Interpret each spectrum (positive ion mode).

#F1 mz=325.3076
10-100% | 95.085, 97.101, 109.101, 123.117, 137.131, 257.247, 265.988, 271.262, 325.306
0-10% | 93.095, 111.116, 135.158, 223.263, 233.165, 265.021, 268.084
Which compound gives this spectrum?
Tentative composition C21H41O2+. Estimated probability 0.79. tR 33.8 min.
Fragment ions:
95.085 C7H11+
97.101 C7H13+
109.101 C8H13+
111.116 C8H15+
123.117 C9H15+
137.131 C10H17+
257.247 C16H33O2+
271.262 C17H35O2+
325.306 C21H41O2+ precursor

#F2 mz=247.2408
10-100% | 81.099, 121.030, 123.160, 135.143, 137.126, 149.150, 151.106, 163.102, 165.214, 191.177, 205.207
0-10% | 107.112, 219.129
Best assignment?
Composition C18H31+; not identified further. A better scan would help confirm this. Some main peaks are unassigned, so the spectrum may be mixed. tR 36.1 min.

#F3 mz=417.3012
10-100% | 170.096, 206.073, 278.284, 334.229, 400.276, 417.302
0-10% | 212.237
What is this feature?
Neutral losses: NH3 to 400.276. Small ions: 170.096 C12H12N+. Ranked ion formulas (unconfirmed): C26H42ClN2+ (95% of fragment height). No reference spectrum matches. tR 34.5 min.

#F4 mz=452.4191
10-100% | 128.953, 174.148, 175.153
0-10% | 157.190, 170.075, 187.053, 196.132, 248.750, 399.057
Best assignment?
Ranked ion formulas (unconfirmed): C27H54N3O2+ (39% of fragment height). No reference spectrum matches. tR 34.2 min.

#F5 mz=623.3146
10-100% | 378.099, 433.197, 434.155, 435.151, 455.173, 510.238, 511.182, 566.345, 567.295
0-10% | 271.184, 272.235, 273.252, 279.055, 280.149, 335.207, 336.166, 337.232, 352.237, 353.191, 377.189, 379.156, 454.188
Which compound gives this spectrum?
Tentative composition C33H51O7P2+. What was isolated is the M+2 isotope of that ion. tR 35.5 min.

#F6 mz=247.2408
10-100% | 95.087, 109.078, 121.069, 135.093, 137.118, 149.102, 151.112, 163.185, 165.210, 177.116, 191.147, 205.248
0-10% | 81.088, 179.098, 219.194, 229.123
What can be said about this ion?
Composition C18H31+; not identified further. A better scan would help confirm this. Some main peaks are unassigned, so the spectrum may be mixed. tR 34.7 min.

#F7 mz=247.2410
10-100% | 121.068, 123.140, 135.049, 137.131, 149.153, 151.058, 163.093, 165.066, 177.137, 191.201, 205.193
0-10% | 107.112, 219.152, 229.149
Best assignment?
Composition C18H31+; not identified further. A better scan would help confirm this. Some main peaks are unassigned, so the spectrum may be mixed. tR 33.6 min.

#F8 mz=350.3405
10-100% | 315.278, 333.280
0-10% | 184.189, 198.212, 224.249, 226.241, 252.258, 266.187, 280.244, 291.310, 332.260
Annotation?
Composition C23H44NO+; not identified further. A better scan would help confirm this. Some main peaks are unassigned, so the spectrum may be mixed. tR 33.3 min.

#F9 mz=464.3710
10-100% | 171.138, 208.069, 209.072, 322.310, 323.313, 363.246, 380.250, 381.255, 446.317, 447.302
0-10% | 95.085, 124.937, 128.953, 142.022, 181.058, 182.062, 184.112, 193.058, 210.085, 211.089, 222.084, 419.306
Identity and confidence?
Tentative composition C28H50NO4+. A better scan would help confirm this. Some main peaks are unassigned, so the spectrum may be mixed. tR 36.3 min.

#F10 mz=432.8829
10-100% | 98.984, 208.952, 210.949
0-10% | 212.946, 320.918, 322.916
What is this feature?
Likely inorganic or metal-containing ion. Estimated probability 0.80. tR 33.9 min.

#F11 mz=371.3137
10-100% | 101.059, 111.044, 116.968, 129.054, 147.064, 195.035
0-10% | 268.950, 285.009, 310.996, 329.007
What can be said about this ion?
Composition C22H43O4+; not identified further. Class: Fatty Acyls. Estimated probability 0.98. tR 33.0 min.
Fragment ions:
101.059 C5H9O2+
111.044 C6H7O2+
129.054 C6H9O3+
147.064 C6H11O4+

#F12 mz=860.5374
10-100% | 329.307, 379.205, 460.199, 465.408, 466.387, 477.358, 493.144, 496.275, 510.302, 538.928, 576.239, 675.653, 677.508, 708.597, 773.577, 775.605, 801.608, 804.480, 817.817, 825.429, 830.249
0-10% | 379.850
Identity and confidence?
Tentative composition C48H79NO10P+. This ion alone may not settle the call. tR 36.0 min.

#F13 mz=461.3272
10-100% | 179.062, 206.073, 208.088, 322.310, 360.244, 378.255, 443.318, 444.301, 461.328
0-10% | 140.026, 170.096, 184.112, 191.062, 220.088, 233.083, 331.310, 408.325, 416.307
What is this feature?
Neutral losses: NH3 to 444.301, H2O to 443.318. Ranked ion formulas (unconfirmed): C28H46ClN2O+ (100% of fragment height). The first would be C28H45ClN2O as [M+H]+. Under C28H46ClN2O+: main product ions: 444.301 C28H43ClNO+, 443.318 C28H44ClN2+, 416.307 C27H43ClN+, 378.255 C23H37ClNO+, 360.244 C23H35ClN+, 322.310 C21H40NO+, 220.088 C13H15ClN+, 208.088 C12H15ClN+, 206.073 C12H13ClN+, 191.062 C12H12Cl+, 184.112 C13H14N+, 179.062 C11H12Cl+, 140.026 C7H7ClN+. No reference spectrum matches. tR 32.9 min.

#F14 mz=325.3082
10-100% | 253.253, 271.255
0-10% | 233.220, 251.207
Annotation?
Composition C21H41O2+; not identified further. A better scan would help confirm this. Some main peaks are unassigned, so the spectrum may be mixed. tR 35.3 min.

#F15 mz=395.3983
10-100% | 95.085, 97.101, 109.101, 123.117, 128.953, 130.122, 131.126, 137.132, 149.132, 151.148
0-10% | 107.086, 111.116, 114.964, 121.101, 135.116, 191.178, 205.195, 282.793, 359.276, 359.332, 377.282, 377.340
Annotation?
Small ions: 151.148 C11H19+, 149.132 C11H17+, 137.132 C10H17+, 135.116 C10H15+, 130.122 C7H16NO+, 123.117 C9H15+, 121.101 C9H13+, 111.116 C8H15+, 109.101 C8H13+, 97.101 C7H13+, 95.085 C7H11+. Formula: undetermined. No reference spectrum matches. tR 33.4 min.

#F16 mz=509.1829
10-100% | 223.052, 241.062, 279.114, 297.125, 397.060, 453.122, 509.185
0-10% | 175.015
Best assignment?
Likely metal adduct ion. Estimated probability 0.66. tR 35.6 min.

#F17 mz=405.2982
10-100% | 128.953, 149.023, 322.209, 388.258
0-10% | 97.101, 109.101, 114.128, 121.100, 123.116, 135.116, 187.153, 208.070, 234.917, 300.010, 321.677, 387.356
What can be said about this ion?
Tentative composition C25H41O4+. Estimated probability 0.66. tR 33.8 min.
Fragment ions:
109.101 C8H13+
121.100 C9H13+
123.116 C9H15+
149.023 C8H5O3+

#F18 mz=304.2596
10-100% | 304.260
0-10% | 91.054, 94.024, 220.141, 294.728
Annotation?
Composition C18H35NNaO+; not identified further. This ion alone may not settle the call. tR 35.1 min.

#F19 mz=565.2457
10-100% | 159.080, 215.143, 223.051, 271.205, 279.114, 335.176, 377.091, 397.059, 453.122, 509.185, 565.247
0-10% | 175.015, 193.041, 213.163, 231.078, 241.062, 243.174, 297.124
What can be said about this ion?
Tentative composition C29H43O7P2+. Estimated probability 0.58. tR 35.5 min.
Fragment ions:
159.080 C11H11O+
175.015 C6H8O4P+
213.163 C16H21+
215.143 C15H19O+
223.051 C11H12O3P+
241.062 C11H14O4P+
243.174 C17H23O+
271.205 C19H27O+
279.114 C15H20O3P+
297.124 C15H22O4P+
335.176 C19H28O3P+
377.091 C15H23O7P2+
397.059 C17H19O7P2+
453.122 C21H27O7P2+
509.185 C25H35O7P2+
565.247 C29H43O7P2+ precursor

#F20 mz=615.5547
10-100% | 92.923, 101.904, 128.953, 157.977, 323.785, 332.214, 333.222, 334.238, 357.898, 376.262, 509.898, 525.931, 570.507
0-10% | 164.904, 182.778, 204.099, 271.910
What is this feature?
Likely inorganic or metal-containing ion. Estimated probability 0.65. tR 35.1 min.

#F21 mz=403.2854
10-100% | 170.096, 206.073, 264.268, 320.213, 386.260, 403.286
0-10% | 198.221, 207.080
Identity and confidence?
Neutral losses: NH3 to 386.260. Ranked ion formulas (unconfirmed): C25H40ClN2+ (98% of fragment height). The first would be C25H39ClN2 as [M+H]+. Under C25H40ClN2+: fragments: 386.260 C25H37ClN+, 320.213 C20H31ClN+, 264.268 C18H34N+, 206.073 C12H13ClN+, 198.221 C13H28N+, 170.096 C12H12N+. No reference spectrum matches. tR 34.2 min.

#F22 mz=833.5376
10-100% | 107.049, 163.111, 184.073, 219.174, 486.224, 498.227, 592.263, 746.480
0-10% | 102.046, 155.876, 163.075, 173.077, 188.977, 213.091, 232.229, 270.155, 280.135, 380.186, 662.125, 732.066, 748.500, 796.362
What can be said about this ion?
Small ions: 163.111 C11H15O+, 107.049 C7H7O+. Formula: undetermined. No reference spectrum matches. tR 33.3 min.

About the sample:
Sample origin: Mus musculus
Acquired on: LTQ Orbitrap Velos
Method: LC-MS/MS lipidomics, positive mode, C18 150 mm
Material: brain cortex
Treatment: wild-type West Nile virus
Extract: MPLEx chloroform/methanol, lipid phase
Strain: C57BL/6J
Time: 6 days
Dataset: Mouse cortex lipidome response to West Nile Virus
Tags: omics, lipidomics, WNV
